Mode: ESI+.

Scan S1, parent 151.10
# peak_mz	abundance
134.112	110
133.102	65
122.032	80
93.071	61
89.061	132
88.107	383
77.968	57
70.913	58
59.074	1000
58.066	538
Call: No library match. No formula scored well. Small ions: 93.071 C7H9+. Eluted at 18.3 min.

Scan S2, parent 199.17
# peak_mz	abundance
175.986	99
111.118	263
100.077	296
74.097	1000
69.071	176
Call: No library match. No formula scored well. Small ions: 111.118 C8H15+. Eluted at 21.8 min.

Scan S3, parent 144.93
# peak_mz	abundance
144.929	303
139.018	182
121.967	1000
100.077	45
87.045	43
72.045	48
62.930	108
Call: Likely inorganic or metal-containing ion. Eluted at 21.9 min.

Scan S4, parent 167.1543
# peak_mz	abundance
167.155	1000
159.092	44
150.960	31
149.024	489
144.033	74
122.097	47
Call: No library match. No formula scored well. Small ions: 122.097 C8H12N+. Eluted at 23.2 min.

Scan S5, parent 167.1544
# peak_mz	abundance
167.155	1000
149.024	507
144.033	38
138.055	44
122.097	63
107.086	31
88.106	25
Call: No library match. No formula scored well. Small ions: 122.097 C8H12N+, 107.086 C8H11+. Eluted at 23.6 min.

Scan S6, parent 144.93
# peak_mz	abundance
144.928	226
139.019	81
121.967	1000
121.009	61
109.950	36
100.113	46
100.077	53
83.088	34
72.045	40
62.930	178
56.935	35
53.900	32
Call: Likely inorganic or metal-containing ion. Eluted at 23.6 min.

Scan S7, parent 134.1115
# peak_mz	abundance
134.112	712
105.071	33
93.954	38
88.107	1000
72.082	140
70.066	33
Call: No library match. No formula scored well. Eluted at 23.6 min.

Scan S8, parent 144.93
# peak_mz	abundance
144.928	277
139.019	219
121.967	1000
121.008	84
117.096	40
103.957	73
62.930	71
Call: Likely inorganic or metal-containing ion. Eluted at 24.2 min.

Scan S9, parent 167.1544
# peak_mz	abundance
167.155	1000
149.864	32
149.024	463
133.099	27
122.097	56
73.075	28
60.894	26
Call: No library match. No formula scored well. Small ions: 122.097 C8H12N+. Eluted at 24.6 min.

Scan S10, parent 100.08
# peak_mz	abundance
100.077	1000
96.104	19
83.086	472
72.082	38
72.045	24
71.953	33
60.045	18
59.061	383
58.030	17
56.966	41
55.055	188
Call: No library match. No formula scored well. Eluted at 24.9 min.

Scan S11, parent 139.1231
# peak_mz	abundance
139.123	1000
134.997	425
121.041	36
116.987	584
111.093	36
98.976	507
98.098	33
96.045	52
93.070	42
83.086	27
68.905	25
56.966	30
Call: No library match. No formula scored well. Small ions: 111.093 C6H11N2+, 93.070 C7H9+. Eluted at 25.3 min.

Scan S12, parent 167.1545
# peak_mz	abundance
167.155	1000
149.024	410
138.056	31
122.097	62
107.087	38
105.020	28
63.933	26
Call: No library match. No formula scored well. Small ions: 122.097 C8H12N+. Eluted at 25.3 min.

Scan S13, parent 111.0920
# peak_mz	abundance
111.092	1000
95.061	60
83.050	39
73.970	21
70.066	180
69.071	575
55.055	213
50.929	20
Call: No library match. No formula scored well. Small ions: 95.061 C5H7N2+. Eluted at 25.6 min.

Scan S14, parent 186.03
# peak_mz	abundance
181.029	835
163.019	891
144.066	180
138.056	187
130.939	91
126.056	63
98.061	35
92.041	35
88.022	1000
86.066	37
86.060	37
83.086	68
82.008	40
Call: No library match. No formula scored well. Eluted at 25.7 min.

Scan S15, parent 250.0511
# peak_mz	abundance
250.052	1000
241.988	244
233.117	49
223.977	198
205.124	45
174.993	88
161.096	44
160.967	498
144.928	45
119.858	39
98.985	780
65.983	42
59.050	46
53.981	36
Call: Likely inorganic or metal-containing ion. Eluted at 25.8 min.

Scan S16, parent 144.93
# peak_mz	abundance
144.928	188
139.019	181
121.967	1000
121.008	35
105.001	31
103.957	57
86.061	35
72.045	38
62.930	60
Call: Likely inorganic or metal-containing ion. Eluted at 26.1 min.

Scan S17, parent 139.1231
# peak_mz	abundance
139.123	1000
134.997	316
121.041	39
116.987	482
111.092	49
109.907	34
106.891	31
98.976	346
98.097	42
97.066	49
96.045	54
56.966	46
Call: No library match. No formula scored well. Small ions: 111.092 C6H11N2+, 98.097 C6H12N+. Eluted at 26.5 min.

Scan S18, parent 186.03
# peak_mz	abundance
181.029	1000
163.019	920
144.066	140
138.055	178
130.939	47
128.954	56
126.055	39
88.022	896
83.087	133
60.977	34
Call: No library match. No formula scored well. Eluted at 26.5 min.

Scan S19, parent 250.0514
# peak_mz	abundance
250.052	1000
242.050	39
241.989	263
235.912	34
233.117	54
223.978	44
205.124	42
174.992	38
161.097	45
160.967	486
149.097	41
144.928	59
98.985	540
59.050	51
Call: Likely inorganic or metal-containing ion. Eluted at 26.5 min.

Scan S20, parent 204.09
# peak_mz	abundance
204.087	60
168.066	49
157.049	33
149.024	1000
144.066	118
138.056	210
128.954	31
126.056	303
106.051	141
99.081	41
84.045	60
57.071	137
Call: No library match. No formula scored well. Small ions: 138.056 C7H8NO2+, 84.045 C4H6NO+. Eluted at 26.6 min.

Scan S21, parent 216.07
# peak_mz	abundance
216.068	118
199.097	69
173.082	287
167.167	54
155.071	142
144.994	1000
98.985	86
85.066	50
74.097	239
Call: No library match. No formula scored well. Small ions: 155.071 C8H11O3+, 74.097 C4H12N+. Eluted at 27.2 min.

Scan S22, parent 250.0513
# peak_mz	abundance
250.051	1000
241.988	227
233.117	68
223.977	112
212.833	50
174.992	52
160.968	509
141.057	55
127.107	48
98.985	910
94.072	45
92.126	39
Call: Likely inorganic or metal-containing ion. Eluted at 27.3 min.

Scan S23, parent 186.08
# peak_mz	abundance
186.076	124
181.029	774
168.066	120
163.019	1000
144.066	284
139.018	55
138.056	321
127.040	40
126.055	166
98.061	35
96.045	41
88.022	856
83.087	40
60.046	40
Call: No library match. No formula scored well. Eluted at 27.4 min.

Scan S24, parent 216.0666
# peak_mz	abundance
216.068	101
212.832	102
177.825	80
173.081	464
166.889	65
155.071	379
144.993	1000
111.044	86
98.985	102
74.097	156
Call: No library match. No formula scored well. Eluted at 27.8 min.

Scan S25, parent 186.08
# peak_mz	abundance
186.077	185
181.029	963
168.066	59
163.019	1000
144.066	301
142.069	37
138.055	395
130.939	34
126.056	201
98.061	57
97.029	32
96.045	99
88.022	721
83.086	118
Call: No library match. No formula scored well. Small ions: 83.086 C6H11+. Eluted at 27.8 min.

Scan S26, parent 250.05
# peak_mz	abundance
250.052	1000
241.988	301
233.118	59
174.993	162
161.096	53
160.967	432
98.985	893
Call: Likely inorganic or metal-containing ion. Eluted at 27.8 min.

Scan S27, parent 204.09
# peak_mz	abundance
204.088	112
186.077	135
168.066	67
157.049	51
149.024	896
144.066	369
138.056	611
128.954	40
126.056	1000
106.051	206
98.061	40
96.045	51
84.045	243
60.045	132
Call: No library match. No formula scored well. Small ions: 138.056 C7H8NO2+, 96.045 C5H6NO+, 84.045 C4H6NO+. Eluted at 27.9 min.

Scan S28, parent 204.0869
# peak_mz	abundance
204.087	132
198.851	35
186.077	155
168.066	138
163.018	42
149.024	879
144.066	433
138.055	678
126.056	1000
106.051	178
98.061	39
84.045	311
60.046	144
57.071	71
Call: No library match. No formula scored well. Small ions: 144.066 C6H10NO3+, 138.055 C7H8NO2+, 126.056 C6H8NO2+, 106.051 C3H8NO3+, 84.045 C4H6NO+. Eluted at 28.1 min.

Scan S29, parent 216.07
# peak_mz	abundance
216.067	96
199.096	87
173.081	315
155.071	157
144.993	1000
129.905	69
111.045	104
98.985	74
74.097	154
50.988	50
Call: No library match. No formula scored well. Small ions: 155.071 C8H11O3+, 111.045 C6H7O2+. Eluted at 28.2 min.

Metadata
Organism or sample type: Sphingomonas_sp
MS platform: Q Exactive
Preparation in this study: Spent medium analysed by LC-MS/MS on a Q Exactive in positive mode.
Sample: material: spent medium; method: Q Exactive, positive mode, LC-MS/MS; strain: URHD0057; treatment: bacterial isolate incubation in plant exudates
Project: Avena isolates exudates uptake
Repository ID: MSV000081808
